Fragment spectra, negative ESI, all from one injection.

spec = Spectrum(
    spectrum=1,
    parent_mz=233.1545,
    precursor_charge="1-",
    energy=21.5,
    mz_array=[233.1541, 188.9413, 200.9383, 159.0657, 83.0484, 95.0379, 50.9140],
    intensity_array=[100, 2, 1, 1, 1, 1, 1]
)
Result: Reads as inorganic or metal-containing ion. A better scan would help confirm this. Estimated probability 0.78. Observed at 23.1 min.

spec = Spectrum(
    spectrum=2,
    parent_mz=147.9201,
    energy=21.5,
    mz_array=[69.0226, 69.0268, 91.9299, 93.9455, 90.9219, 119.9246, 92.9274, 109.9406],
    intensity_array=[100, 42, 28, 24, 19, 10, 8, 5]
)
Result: Reads as inorganic or metal-containing ion. A better scan would help confirm this. Estimated probability 0.78. Observed at 23.1 min.

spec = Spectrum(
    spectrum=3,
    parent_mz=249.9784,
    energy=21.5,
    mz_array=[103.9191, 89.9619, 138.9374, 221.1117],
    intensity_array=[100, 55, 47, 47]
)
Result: Reads as inorganic or metal-containing ion. Estimated probability 0.65. The spectrum may be mixed. Observed at 23.2 min.

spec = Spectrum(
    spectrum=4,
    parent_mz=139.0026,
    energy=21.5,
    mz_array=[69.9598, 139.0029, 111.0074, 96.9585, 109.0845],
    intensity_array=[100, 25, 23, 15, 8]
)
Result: Reads as inorganic or metal-containing ion. Estimated probability 0.65. The spectrum may be mixed. Observed at 23.2 min.

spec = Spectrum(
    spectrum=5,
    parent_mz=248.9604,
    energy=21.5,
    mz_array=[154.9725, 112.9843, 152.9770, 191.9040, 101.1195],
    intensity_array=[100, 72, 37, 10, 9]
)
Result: Reads as inorganic or metal-containing ion. Estimated probability 0.80. Observed at 23.2 min.

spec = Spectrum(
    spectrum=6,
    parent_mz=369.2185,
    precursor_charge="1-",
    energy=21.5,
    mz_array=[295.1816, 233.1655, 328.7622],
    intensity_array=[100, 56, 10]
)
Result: Tentative composition C22H29N2O3-. Estimated probability 0.62. Observed at 23.2 min.
Fragment ions: 233.1655 C14H21N2O-; 295.1816 C19H23N2O- (C3H6O2 lost)

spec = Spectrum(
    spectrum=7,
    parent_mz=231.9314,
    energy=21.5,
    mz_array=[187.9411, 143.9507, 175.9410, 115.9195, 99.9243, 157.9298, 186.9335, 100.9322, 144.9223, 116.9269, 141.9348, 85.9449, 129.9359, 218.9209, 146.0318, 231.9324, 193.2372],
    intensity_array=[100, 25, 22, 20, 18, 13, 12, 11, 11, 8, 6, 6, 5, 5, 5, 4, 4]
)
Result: Reads as inorganic or metal-containing ion. Estimated probability 0.80. Observed at 23.2 min.

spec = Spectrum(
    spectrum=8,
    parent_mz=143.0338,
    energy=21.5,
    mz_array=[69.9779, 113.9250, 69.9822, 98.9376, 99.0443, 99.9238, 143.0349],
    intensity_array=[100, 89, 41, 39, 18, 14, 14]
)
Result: Reads as inorganic or metal-containing ion. A better scan would help confirm this. Estimated probability 0.78. The spectrum may be mixed. Observed at 23.2 min.

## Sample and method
Species: Solanum lycopersicum
MS platform: Thermo Q Exactive Plus Orbitrap
Study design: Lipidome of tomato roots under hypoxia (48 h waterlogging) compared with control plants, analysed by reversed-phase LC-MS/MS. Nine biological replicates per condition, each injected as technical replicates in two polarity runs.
Material: roots
Method: C30 reversed phase, negative mode
Extract: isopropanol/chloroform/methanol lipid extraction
Strain: Moneymaker
Treatment: hypoxia (48 h waterlogging)
Project: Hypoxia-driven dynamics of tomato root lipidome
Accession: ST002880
